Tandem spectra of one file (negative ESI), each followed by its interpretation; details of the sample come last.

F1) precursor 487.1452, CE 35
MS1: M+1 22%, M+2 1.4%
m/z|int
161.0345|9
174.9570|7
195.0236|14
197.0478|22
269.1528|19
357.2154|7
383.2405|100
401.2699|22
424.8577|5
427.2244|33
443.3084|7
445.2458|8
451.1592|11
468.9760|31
Best ion formula, uncertain: C21H27O13-. Some main peaks are unassigned, so the spectrum may be mixed. Eluted at 39.0 min.

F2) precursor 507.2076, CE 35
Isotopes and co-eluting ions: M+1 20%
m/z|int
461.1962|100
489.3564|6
Best ion formula, uncertain: C22H35O13-. Eluted at 39.0 min.

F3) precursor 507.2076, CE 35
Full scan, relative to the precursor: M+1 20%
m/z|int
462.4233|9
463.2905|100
Best ion formula, uncertain: C22H35O13-. This scan alone may not settle the call. Some main peaks are unassigned, so the spectrum may be mixed. Eluted at 39.0 min.

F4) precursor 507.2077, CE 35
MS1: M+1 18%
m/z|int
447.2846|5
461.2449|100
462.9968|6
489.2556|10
Best ion formula, uncertain: C22H35O13-. This scan alone may not settle the call. Some main peaks are unassigned, so the spectrum may be mixed. Eluted at 39.0 min.

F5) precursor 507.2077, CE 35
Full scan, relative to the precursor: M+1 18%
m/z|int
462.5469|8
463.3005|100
Best ion formula, uncertain: C22H35O13-. This scan alone may not settle the call. Some main peaks are unassigned, so the spectrum may be mixed. Eluted at 39.0 min.

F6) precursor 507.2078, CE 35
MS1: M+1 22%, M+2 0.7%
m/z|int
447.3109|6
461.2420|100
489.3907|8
Best ion formula, uncertain: C22H35O13-. This scan alone may not settle the call. Some main peaks are unassigned, so the spectrum may be mixed. Eluted at 39.1 min.

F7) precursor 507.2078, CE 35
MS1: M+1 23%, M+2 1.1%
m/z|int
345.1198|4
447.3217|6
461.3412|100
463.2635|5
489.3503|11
Best ion formula, uncertain: C22H35O13-. This scan alone may not settle the call. Some main peaks are unassigned, so the spectrum may be mixed. Eluted at 39.1 min.

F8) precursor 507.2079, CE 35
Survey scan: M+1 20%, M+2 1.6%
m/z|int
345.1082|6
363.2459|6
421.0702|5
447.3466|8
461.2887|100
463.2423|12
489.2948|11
Best ion formula, uncertain: C22H35O13-. This scan alone may not settle the call. Some main peaks are unassigned, so the spectrum may be mixed. Eluted at 39.2 min.

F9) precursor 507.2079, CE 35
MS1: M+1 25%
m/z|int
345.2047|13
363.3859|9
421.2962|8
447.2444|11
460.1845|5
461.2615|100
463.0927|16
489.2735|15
Best ion formula, uncertain: C22H35O13-. This scan alone may not settle the call. Some main peaks are unassigned, so the spectrum may be mixed. Eluted at 39.2 min.

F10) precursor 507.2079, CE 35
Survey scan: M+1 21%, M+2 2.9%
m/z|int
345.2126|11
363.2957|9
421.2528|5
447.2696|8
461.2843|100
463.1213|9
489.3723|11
Best ion formula, uncertain: C22H35O13-. This scan alone may not settle the call. Some main peaks are unassigned, so the spectrum may be mixed. Eluted at 39.2 min.

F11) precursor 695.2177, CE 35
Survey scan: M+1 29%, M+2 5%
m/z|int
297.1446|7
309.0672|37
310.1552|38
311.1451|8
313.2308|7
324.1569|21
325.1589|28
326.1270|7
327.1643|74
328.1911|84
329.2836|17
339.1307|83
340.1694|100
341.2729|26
Tentative formulas, best first: C26H40N4O16P-, score 0.10. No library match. Eluted at 39.3 min.

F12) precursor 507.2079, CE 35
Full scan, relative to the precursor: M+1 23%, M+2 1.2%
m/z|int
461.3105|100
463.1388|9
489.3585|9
Best ion formula, uncertain: C22H35O13-. This scan alone may not settle the call. Some main peaks are unassigned, so the spectrum may be mixed. Eluted at 39.3 min.

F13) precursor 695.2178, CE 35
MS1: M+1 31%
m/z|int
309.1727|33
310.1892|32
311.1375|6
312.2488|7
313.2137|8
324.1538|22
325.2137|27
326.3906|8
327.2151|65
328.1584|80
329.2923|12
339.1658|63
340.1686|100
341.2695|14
Tentative formulas, best first: C26H40N4O16P-, score 0.12. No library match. Eluted at 39.3 min.

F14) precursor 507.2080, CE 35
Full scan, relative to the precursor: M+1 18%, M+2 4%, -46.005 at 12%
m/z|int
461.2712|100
Best ion formula, uncertain: C22H35O13-. This scan alone may not settle the call. Some main peaks are unassigned, so the spectrum may be mixed. Eluted at 39.4 min.

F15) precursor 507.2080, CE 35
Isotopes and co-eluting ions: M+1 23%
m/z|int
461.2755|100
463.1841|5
Composition C22H35O13-; not identified further. This scan alone may not settle the call. Some main peaks are unassigned, so the spectrum may be mixed. Eluted at 39.4 min.

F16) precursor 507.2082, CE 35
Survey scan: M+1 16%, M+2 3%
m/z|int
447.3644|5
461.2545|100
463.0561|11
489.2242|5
Best ion formula, uncertain: C22H35O13-. This scan alone may not settle the call. Some main peaks are unassigned, so the spectrum may be mixed. Eluted at 39.4 min.

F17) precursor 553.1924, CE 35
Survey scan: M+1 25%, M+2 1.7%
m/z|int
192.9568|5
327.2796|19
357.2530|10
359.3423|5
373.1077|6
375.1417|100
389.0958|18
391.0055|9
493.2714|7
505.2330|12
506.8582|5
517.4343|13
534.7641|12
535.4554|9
Best ion formula, uncertain: C26H33O13-. Eluted at 39.4 min.

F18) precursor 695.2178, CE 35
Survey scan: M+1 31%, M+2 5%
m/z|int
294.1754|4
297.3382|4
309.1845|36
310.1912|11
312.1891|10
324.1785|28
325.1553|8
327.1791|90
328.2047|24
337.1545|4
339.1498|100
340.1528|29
Tentative formulas, best first: C26H40N4O16P-, score 0.11. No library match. Eluted at 39.4 min.

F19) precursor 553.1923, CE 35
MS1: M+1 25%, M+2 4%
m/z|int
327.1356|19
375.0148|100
Best ion formula, uncertain: C26H33O13-. This scan alone may not settle the call. Some main peaks are unassigned, so the spectrum may be mixed. Eluted at 39.4 min.

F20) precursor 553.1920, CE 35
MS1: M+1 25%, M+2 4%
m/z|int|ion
327.1354|18|
375.0947|100|C15H19O11-
Best ion formula, uncertain: C26H33O13-. This scan alone may not settle the call. Eluted at 39.5 min.

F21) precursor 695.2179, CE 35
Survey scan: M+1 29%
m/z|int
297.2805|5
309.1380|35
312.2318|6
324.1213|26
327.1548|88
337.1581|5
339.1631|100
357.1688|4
Tentative formulas, best first: C26H40N4O16P-, score 0.16. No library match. Eluted at 39.5 min.

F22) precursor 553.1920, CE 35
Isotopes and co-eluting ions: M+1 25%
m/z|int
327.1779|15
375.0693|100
Best ion formula, uncertain: C26H33O13-. This scan alone may not settle the call. Eluted at 39.5 min.

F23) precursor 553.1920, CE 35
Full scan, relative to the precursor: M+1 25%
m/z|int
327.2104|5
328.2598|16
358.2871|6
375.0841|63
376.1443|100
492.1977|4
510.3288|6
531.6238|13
Best ion formula, uncertain: C26H33O13-. This scan alone may not settle the call. Some main peaks are unassigned, so the spectrum may be mixed. Eluted at 39.5 min.

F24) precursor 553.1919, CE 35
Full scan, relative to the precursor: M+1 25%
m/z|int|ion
327.1766|16|C24H23O-
375.0585|100|C14H15O12-
Best ion formula, uncertain: C26H33O13-. This scan alone may not settle the call. Eluted at 39.5 min.

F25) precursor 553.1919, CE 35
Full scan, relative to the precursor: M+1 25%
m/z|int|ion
327.1948|9|
328.2971|15|
375.0660|56|
376.0665|100|C14H16O12-•
Best ion formula, uncertain: C26H33O13-. This scan alone may not settle the call. Eluted at 39.5 min.

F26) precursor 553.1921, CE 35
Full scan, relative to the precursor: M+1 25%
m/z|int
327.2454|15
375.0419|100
Best ion formula, uncertain: C26H33O13-. This scan alone may not settle the call. Some main peaks are unassigned, so the spectrum may be mixed. Eluted at 39.5 min.

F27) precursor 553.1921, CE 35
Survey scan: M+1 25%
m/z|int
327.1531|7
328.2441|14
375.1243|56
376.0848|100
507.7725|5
Best ion formula, uncertain: C26H33O13-. This scan alone may not settle the call. Some main peaks are unassigned, so the spectrum may be mixed. Eluted at 39.6 min.

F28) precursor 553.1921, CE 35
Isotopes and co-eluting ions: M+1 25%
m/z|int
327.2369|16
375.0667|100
Best ion formula, uncertain: C26H33O13-. This scan alone may not settle the call. Some main peaks are unassigned, so the spectrum may be mixed. Eluted at 39.6 min.

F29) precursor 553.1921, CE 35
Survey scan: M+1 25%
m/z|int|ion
327.1629|9|
328.1439|12|
375.1188|46|
376.0638|100|C14H16O12-•
507.7542|5|
Best ion formula, uncertain: C26H33O13-. This scan alone may not settle the call. Eluted at 39.6 min.

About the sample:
Listed for the study as a whole: Petroselinum crispum, blank sample
Mass spectrometer: LTQ-FT (Thermo Fisher Scientific)
Sample: cultivar: Paramount; organism: Petroselinum crispum; tissue: root
Study: LC-MS analysis of parsley
